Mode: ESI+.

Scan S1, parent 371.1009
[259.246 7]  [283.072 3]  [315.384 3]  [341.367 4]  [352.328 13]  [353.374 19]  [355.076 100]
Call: Likely siloxane background ion. A better scan would help confirm this. RT 2032 s.

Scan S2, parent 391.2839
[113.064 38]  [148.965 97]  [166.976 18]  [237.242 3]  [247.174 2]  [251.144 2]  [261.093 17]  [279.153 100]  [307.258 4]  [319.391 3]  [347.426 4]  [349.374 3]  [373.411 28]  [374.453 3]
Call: Ion formula probably C24H39O4+. Some main peaks are unassigned, so the spectrum may be mixed. RT 1881 s.

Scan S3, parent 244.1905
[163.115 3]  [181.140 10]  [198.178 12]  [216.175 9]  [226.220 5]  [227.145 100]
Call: Ion formula C13H26NO3+; adduct and structure open. A better scan would help confirm this. Some main peaks are unassigned, so the spectrum may be mixed. RT 1718 s.

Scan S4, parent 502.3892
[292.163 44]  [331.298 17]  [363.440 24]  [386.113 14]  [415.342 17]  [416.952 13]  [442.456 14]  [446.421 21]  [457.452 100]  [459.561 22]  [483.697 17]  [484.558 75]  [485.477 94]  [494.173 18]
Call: Ion formula probably C31H52NO4+. A better scan would help confirm this. Some main peaks are unassigned, so the spectrum may be mixed. RT 1800 s.

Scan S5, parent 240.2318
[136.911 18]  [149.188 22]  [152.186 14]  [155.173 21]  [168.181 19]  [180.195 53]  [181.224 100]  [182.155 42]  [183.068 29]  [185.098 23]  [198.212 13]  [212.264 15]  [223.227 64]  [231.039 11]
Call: Ion formula probably C15H30NO+. May be an in-source fragment. Some main peaks are unassigned, so the spectrum may be mixed. RT 1786 s.

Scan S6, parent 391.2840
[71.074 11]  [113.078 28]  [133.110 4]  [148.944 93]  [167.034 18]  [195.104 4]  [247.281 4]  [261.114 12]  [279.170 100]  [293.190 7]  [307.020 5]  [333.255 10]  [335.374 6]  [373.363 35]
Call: Ion formula probably C24H39O4+. Some main peaks are unassigned, so the spectrum may be mixed. RT 1817 s.

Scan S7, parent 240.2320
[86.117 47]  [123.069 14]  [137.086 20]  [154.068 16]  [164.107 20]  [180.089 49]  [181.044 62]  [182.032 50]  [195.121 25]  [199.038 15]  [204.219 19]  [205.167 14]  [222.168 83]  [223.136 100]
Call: Ion formula probably C15H30NO+. Some main peaks are unassigned, so the spectrum may be mixed. RT 1689 s.

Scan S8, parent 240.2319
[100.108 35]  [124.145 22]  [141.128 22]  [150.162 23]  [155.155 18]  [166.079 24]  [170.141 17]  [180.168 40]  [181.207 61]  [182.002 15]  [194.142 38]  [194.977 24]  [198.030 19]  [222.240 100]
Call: Ion formula probably C15H30NO+. Some main peaks are unassigned, so the spectrum may be mixed. RT 1885 s.

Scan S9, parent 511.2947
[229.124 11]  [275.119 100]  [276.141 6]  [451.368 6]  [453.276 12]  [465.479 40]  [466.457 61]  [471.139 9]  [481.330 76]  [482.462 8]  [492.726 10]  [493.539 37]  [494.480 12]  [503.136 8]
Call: Ion formula probably C29H45NaO4P+. Another ion of the same compound would help confirm this. RT 1934 s.

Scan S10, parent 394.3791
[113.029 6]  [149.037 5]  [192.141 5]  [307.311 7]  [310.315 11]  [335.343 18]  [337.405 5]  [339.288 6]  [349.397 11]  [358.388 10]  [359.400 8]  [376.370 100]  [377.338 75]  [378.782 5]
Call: Ion formula probably C24H48N3O+. RT 1973 s.

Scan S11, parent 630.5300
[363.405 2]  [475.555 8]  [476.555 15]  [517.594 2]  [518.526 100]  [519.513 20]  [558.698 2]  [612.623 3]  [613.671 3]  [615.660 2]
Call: Likely inorganic or metal-containing ion. RT 2055 s.

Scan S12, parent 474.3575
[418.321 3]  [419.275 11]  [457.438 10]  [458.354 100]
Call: Ion formula probably C29H48NO4+. Some main peaks are unassigned, so the spectrum may be mixed. RT 1799 s.

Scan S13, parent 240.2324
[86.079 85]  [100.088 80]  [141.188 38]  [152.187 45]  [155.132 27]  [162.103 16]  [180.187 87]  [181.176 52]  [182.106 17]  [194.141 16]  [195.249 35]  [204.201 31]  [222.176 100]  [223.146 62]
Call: No formula scored well. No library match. RT 2085 s.

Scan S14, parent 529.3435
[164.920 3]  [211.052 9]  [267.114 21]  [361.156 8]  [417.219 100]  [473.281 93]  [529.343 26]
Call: Mass differences fit C4H8 to 473.281. Ranked ion formulas (unconfirmed): C32H50O4P+ (score 0.89, explains 92%). If right, neutral C32H49O4P, [M+H]+. Under C32H50O4P+: fragments: 473.281 C28H42O4P+, 417.219 C24H34O4P+, 361.156 C20H26O4P+, 267.114 C14H20O3P+, 211.052 C10H12O3P+. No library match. RT 1965 s.

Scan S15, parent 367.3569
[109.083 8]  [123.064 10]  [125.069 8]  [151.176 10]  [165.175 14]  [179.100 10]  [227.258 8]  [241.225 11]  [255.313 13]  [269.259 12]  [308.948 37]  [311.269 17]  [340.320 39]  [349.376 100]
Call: Ion formula C24H47O2+; adduct and structure open. A better scan would help confirm this. Some main peaks are unassigned, so the spectrum may be mixed. RT 1755 s.

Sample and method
Source: Homo sapiens
Mass spectrometer: LTQ Orbitrap Velos
Run details: treatment: mock infection (no virus); method: lipidomics LC-MS/MS, positive mode, HSS T3, LTQ Orbitrap Velos; time: 0 h; material: primary lung fibroblasts
Study: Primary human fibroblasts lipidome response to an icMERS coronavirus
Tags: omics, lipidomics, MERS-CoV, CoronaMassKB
